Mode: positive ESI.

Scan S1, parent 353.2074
strong (>30%): 170.1176 [C9H16NO2+]
medium (5-30%): 110.0604 [C6H8NO+] 138.0914 [C8H12NO+] 140.1071 [C8H14NO+] 184.0968 [C9H14NO3+] 196.0968 [C10H14NO3+] 210.1121 [C11H16NO3+] 211.0966 [C11H15O4+] 335.1968 [C18H27N2O4+ (loss of H2O)] 353.2073 [C18H29N2O5+ precursor]
Assignment: C18H29N2O5+; most likely C18H28N2O5 as [M+H]+. No structure assigned. A better scan would help confirm this. Elutes at 3.0 min.

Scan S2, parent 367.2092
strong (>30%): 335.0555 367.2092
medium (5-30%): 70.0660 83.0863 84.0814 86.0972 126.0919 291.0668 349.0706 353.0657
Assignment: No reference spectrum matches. Formula: undetermined. Low-mass fragments fit 126.0919 C7H12NO+, 86.0972 C5H12N+, 84.0814 C5H10N+, 83.0863 C6H11+. Elutes at 3.0 min.

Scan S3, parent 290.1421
strong (>30%): 184.1151 [C10H18NS+] 230.1205 [C11H20NO2S+ (loss of C2H4O2)] 244.1360 290.1411 [C13H24NO4S+ precursor]
medium (5-30%): 84.0449 [C4H6NO+] 132.0114 [C4H6NO2S+] 153.1397 187.0791 [C9H15O2S+] 226.1262 [C12H20NOS+ (loss of CH2O2 + H2O)] 272.1290
Assignment: Ion formula probably C13H24NO4S+. Elutes at 3.1 min.

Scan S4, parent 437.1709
strong (>30%): 72.0815 [C4H10N+] 378.0975 [C21H16NO6+ (loss of C3H9N)] 420.1441 [C24H22NO6+ (loss of NH3)] 437.1705 [C24H25N2O6+ precursor]
medium (5-30%): 70.0655 [C4H8N+] 84.0813 [C5H10N+] 86.0971 [C5H12N+] 89.0602 120.0809 [C8H10N+] 366.0980 [C20H16NO6+ (loss of C4H9N)]
Assignment: Ion formula probably C24H25N2O6+. Elutes at 3.1 min.

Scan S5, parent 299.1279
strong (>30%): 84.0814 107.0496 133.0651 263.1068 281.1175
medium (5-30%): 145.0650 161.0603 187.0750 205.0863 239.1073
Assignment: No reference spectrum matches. Formula: undetermined. Mass differences fit H2O to 281.1175, 2 H2O to 263.1068, C2H4O2 to 239.1073. Low-mass fragments fit 107.0496 C7H7O+, 84.0814 C5H10N+. Elutes at 3.0 min.

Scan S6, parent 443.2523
strong (>30%): 130.1228 [C7H16NO+] 206.1176 [C12H16NO2+] 295.2021 [C16H27N2O3+]
medium (5-30%): 72.0816 [C4H10N+] 86.0969 [C5H12N+] 89.0605 107.0498 [C7H7O+] 120.0816 [C8H10N+] 277.1905 [C16H25N2O2+] 278.1747 [C16H24NO3+]
Assignment: C25H35N2O5+; most likely C25H34N2O5 as [M+H]+. No structure assigned. Elutes at 3.0 min.
Candidates for C25H34N2O5 [M+H]+, with the chance of each: O=C(CCc1ccc(O)cc1)NCCCN(CCCCO)C(=O)CCc1ccc(O)cc1 (in silico) (18%); not listed (82%)

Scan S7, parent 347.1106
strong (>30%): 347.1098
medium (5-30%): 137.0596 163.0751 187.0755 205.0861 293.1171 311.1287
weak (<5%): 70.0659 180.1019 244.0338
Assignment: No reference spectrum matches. Formula: undetermined. Low-mass fragments fit 70.0659 C4H8N+. Elutes at 3.0 min.

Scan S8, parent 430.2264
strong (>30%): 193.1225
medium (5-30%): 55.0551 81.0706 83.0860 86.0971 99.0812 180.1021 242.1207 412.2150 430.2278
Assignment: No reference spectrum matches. Ranked ion formulas (unconfirmed): C21H36NO6S+ 0.41. Low-mass fragments fit 99.0812 C6H11O+, 86.0971 C5H12N+, 83.0860 C6H11+, 81.0706 C6H9+. Elutes at 3.3 min.

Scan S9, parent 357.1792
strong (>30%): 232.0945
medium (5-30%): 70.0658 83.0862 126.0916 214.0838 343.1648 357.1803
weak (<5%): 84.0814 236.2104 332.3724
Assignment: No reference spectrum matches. Formula: undetermined. Low-mass fragments fit 126.0916 C7H12NO+, 83.0862 C6H11+, 70.0658 C4H8N+. Elutes at 3.1 min.

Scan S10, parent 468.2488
strong (>30%): 343.1653 [C19H23N2O4+] 344.1730 [C19H24N2O4+•] 468.2483 [C26H34N3O5+ precursor]
medium (5-30%): 110.0716 [C5H8N3+] 156.0770 [C6H10N3O2+] 164.0710 [C9H10NO2+] 180.1023 [C10H14NO2+] 271.1443 [C16H19N2O2+] 285.1600 [C17H21N2O2+] 301.1559 [C17H21N2O3+]
Assignment: Ion formula probably C26H34N3O5+. This spectrum alone may not be enough to confirm it. Elutes at 3.4 min.

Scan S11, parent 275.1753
strong (>30%): 150.0914 [C9H12NO+]
medium (5-30%): 83.0861 [C6H11+] 105.0705 [C8H9+] 108.0811 [C7H10N+] 126.0913 [C7H12NO+] 133.1012 [C10H13+] 147.1173 [C11H15+] 233.1646 [C14H21N2O+ (loss of C2H2O)] 275.1748 [C16H23N2O2+ precursor]
weak (<5%): 55.0550
Assignment: C16H23N2O2+; most likely C16H22N2O2 as [M+H]+. No structure assigned. Elutes at 3.3 min.

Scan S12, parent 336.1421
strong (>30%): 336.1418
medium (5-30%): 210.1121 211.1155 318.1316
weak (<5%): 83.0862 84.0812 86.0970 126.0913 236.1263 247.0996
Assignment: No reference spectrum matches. Formula: undetermined. Mass differences fit H2O to 318.1316. Low-mass fragments fit 126.0913 C7H12NO+, 86.0970 C5H12N+, 84.0812 C5H10N+, 83.0862 C6H11+. Elutes at 3.0 min.

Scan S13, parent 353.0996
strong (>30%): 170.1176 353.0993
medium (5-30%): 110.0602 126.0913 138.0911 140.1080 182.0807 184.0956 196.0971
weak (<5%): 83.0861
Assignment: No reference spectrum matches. Formula: undetermined. Low-mass fragments fit 170.1176 C9H16NO2+, 110.0602 C6H8NO+, 83.0861 C6H11+. Elutes at 3.1 min.

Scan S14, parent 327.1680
strong (>30%): 202.0839 [C10H13NNaO2+]
medium (5-30%): 148.0733 [C7H11NNaO+] 168.1015 [C9H14NO2+] 327.1687 [C17H24N2NaO3+ precursor]
weak (<5%): 184.0735
Assignment: Ion formula probably C17H24N2NaO3+. Elutes at 3.3 min.

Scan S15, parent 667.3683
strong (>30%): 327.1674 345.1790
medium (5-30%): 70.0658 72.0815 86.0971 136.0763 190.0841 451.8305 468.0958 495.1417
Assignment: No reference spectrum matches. Formula: undetermined. Low-mass fragments fit 136.0763 C8H10NO+, 86.0971 C5H12N+, 72.0815 C4H10N+, 70.0658 C4H8N+. Elutes at 3.1 min.

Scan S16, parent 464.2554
strong (>30%): 339.1703 [C20H23N2O3+] 464.2527 [C27H34N3O4+ precursor]
medium (5-30%): 55.0550 [C4H7+] 70.0658 [C4H8N+] 83.0861 [C6H11+] 86.0970 [C5H12N+] 126.0916 [C7H12NO+] 160.0754 [C10H10NO+] 172.0755 [C11H10NO+] 321.1601 [C20H21N2O2+]
Assignment: Ion formula probably C27H34N3O4+. Elutes at 3.2 min.

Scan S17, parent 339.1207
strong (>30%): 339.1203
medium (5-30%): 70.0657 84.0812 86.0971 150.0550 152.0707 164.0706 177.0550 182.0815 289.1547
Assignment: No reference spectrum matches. Formula: undetermined. Low-mass fragments fit 152.0707 C8H10NO2+, 86.0971 C5H12N+, 84.0812 C5H10N+, 70.0657 C4H8N+. Elutes at 3.0 min.

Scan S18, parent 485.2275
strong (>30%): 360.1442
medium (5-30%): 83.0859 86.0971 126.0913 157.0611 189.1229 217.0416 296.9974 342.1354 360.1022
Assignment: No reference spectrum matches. Formula: undetermined. Low-mass fragments fit 157.0611 C6H9N2O3+, 126.0913 C7H12NO+, 86.0971 C5H12N+, 83.0859 C6H11+. Elutes at 3.3 min.

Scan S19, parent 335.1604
strong (>30%): 210.1125 [C11H16NO3+] 257.1282 [C15H17N2O2+ (loss of C2H6O3)]
medium (5-30%): 83.0862 [C6H11+] 126.0919 [C7H12NO+] 166.0867 [C9H12NO2+] 285.1236 [C16H17N2O3+ (loss of CH6O2)] 303.1332
weak (<5%): 86.0969 136.0757 150.0911
Assignment: C17H23N2O5+; most likely C17H22N2O5 as [M+H]+. No structure assigned. A better scan would help confirm this. Elutes at 3.2 min.

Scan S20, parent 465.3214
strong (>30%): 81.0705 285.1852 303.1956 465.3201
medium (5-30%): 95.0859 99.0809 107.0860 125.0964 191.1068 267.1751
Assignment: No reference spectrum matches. Formula: undetermined. Low-mass fragments fit 125.0964 C8H13O+, 107.0860 C8H11+, 99.0809 C6H11O+, 95.0859 C7H11+, 81.0705 C6H9+. Elutes at 3.0 min.

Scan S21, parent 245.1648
strong (>30%): 86.0972 [C5H12N+] 121.0887 [C8H11N+•] 155.0492 183.0443 201.0545 227.0333 245.1659 [C15H21N2O+ precursor]
medium (5-30%): 91.0547 [C7H7+] 120.0809 [C8H10N+] 173.0602
Assignment: Ion formula probably C15H21N2O+. Elutes at 3.1 min.

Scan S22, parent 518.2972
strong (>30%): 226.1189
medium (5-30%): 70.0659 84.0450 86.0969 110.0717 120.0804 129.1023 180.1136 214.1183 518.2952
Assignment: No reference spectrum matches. Ranked ion formulas (unconfirmed): C26H40N5O6+ 0.17. Low-mass fragments fit 129.1023 C6H13N2O+, 120.0804 C8H10N+, 110.0717 C5H8N3+, 86.0969 C5H12N+, 84.0450 C4H6NO+, 70.0659 C4H8N+. Elutes at 3.2 min.

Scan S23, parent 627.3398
strong (>30%): 377.1705 [C19H25N2O6+] 502.2550 [C26H36N3O7+]
medium (5-30%): 344.1730 [C19H24N2O4+•] 345.1756 359.1592 [C16H25NO8+•] 466.2343 [C26H32N3O5+] 469.2509 [C30H33N2O3+] 470.2543 [C27H36NO6+] 484.2429 595.3360
Assignment: C33H47N4O8+; most likely C33H46N4O8 as [M+H]+. No structure assigned. Likely class: Tetrapyrroles and derivatives. Elutes at 3.3 min.

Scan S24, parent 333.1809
strong (>30%): 257.1648 [C16H21N2O+ (loss of C2H4O3)] 333.1803 [C18H25N2O4+ precursor]
medium (5-30%): 83.0858 [C6H11+] 126.0919 [C7H12NO+] 133.0920 133.1017 [C10H13+] 245.1287 [C14H17N2O2+ (loss of C4H8O2)] 283.1426 301.1549 [C17H21N2O3+ (loss of CH4O)] 302.1633 [C17H22N2O3+•]
Assignment: Ion formula probably C18H25N2O4+. Elutes at 3.5 min.

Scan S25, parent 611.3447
strong (>30%): 345.1806 [C19H25N2O4+] 470.2650 [C26H36N3O5+] 611.3450 [C33H47N4O7+ precursor]
medium (5-30%): 70.0658 [C4H8N+] 86.0970 [C5H12N+] 166.0862 [C9H12NO2+] 178.0865 [C10H12NO2+] 180.1021 [C10H14NO2+] 205.0477 486.2589 [C26H36N3O6+]
Assignment: C33H47N4O7+; most likely C33H46N4O7 as [M+H]+. No structure assigned. Likely class: Tetrapyrroles and derivatives. Elutes at 3.1 min.
Candidates for C33H46N4O7 [M+H]+, with the chance of each: CCC1C(C=C2NC(Cc3[nH]c(CC4NC(=O)C(C(C)O)=C4C)c(C)c3CCC(=O)O)=C(CCC(=O)O)C2C)NC(=O)C1C (9%); CCC1C(CC2=NC(Cc3[nH]c(CC4NC(=O)C(CCO)=C4C)c(C)c3CCC(=O)O)C(CCC(=O)O)=C2C)NC(=O)C1C (in silico) (7%); CCC1=C(C)C(Cc2[nH]c(Cc3[nH]c(CC4NC(=O)C(C)C4CCO)c(C)c3CCC(=O)O)c(CCC(=O)O)c2C)NC1=O (in silico) (4%); not listed (80%)

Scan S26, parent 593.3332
strong (>30%): 344.1722 345.1808 [C19H25N2O4+] 468.2491 [C26H34N3O5+] 593.3314 [C33H45N4O6+ precursor]
medium (5-30%): 86.0972 [C5H12N+] 126.0914 [C7H12NO+] 166.0864 [C9H12NO2+] 180.1022 [C10H14NO2+] 343.1652 [C19H23N2O4+] 470.2682
Assignment: Tentatively Urobilinogen, CCC1=C(C)C(Cc2[nH]c(Cc3[nH]c(CC4NC(=O)C(C)=C4CC)c(C)c3CCC(=O)O)c(CCC(=O)O)c2C)NC1=O (C33H44N4O6, [M+H]+). Likely class: Tetrapyrroles and derivatives. Elutes at 3.3 min.
Candidates for C33H44N4O6 [M+H]+, with the chance of each: Urobilinogen, CCC1=C(C)C(Cc2[nH]c(Cc3[nH]c(CC4NC(=O)C(C)=C4CC)c(C)c3CCC(=O)O)c(CCC(=O)O)c2C)NC1=O (53%); not listed (47%)

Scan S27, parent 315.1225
strong (>30%): 107.0496 [C7H7O+] 133.0650 [C9H9O+] 149.0598 [C9H9O2+]
medium (5-30%): 123.0443 [C7H7O2+] 145.0650 [C10H9O+] 161.0599 [C10H9O2+] 165.0544 [C9H9O3+] 279.1017 [C18H15O3+ (loss of 2 H2O)] 297.1120 [C18H17O4+ (loss of H2O)] 315.1230 [C18H19O5+ precursor]
Assignment: Tentatively 6-Hydroxyenterolactone, O=C1OCC(Cc2cccc(O)c2)C1Cc1cc(O)ccc1O or a related isomer (C18H18O5, [M+H]+). Likely class: Furanoid lignans. Elutes at 3.2 min.
Candidates for C18H18O5 [M+H]+, with the chance of each: 5-Hydroxyenterolactone, O=C1OCC(Cc2cccc(O)c2)C1Cc1cc(O)cc(O)c1 (26%); 4'-Hydroxyenterolactone, O=C1OCC(Cc2ccc(O)c(O)c2)C1Cc1cccc(O)c1 (10%); 4-Hydroxyenterolactone, O=C1OCC(Cc2cccc(O)c2)C1Cc1ccc(O)c(O)c1 (8%); 6'-Hydroxyenterolactone, O=C1OCC(Cc2cc(O)ccc2O)C1Cc1cccc(O)c1 (4%); 6-Hydroxyenterolactone, O=C1OCC(Cc2cccc(O)c2)C1Cc1cc(O)ccc1O (4%); not listed (48%)

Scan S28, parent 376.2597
strong (>30%): 234.1490 [C14H20NO2+] 359.2328 [C21H31N2O3+ (loss of NH3)] 376.2582 [C21H34N3O3+ precursor]
medium (5-30%): 84.0813 [C5H10N+] 120.0813 [C8H10N+] 168.1020 [C9H14NO2+] 174.1279 [C12H16N+] 286.1441 298.1434 316.1539
Assignment: C21H34N3O3+; most likely C21H33N3O3 as [M+H]+. No structure assigned. Elutes at 3.2 min.

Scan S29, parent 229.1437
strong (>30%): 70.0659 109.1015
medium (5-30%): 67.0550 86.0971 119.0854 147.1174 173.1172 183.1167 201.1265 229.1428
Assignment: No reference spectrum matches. Formula: undetermined. Low-mass fragments fit 109.1015 C8H13+, 86.0971 C5H12N+, 70.0659 C4H8N+. Elutes at 3.0 min.

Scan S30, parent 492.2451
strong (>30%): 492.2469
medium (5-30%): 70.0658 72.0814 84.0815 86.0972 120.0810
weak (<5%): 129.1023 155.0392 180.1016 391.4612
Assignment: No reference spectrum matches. Formula: undetermined. Low-mass fragments fit 129.1023 C6H13N2O+, 120.0810 C8H10N+, 86.0972 C5H12N+, 84.0815 C5H10N+, 72.0814 C4H10N+, 70.0658 C4H8N+. Elutes at 3.0 min.

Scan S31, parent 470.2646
strong (>30%): 345.1809 [C19H25N2O4+] 470.2651 [C26H36N3O5+ precursor]
medium (5-30%): 55.0550 [C4H7+] 83.0861 [C6H11+] 126.0917 [C7H12NO+] 166.0862 [C9H12NO2+] 178.0866 [C10H12NO2+] 180.1017 [C10H14NO2+] 285.1595 [C17H21N2O2+] 345.1446 [C18H21N2O5+]
Assignment: Ion formula probably C26H36N3O5+. Possibly formed in the source. Elutes at 3.2 min.

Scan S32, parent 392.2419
strong (>30%): 180.1020 [C10H14NO2+] 392.2445 [C22H34NO5+ precursor]
medium (5-30%): 86.0969 [C5H12N+] 120.0811 [C8H10N+] 145.0649 [C10H9O+] 149.0234 [C8H5O3+] 163.0754 [C10H11O2+] 202.0507 [C11H8NO3+] 314.1092 356.1217
Assignment: Composition C22H34NO5+; not identified further. A better scan would help confirm this. Elutes at 3.2 min.

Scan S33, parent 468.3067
strong (>30%): 110.0717 [C5H8N3+] 156.0769 [C6H10N3O2+] 468.3090 [C24H42N3O6+ precursor]
medium (5-30%): 70.0659 [C4H8N+] 84.0813 [C5H10N+] 86.0968 [C5H12N+] 89.0599 120.0814 [C8H10N+] 126.0913 [C7H12NO+] 130.0862 [C6H12NO2+]
Assignment: Ion formula probably C24H42N3O6+. A better scan would help confirm this. Elutes at 3.1 min.

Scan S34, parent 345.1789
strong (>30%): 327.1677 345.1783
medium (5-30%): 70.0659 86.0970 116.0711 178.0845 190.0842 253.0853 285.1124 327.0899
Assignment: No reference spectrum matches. Formula: undetermined. Low-mass fragments fit 116.0711 C5H10NO2+, 86.0970 C5H12N+, 70.0659 C4H8N+. Elutes at 3.0 min.

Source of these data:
Organism: Homo sapiens
Acquired on: Q Exactive
Time: visit T3
Treatment: anti-inflammatory diet
Material: feces
Clinical group: rheumatoid arthritis
Extract: methanol-water (1:1)
Method: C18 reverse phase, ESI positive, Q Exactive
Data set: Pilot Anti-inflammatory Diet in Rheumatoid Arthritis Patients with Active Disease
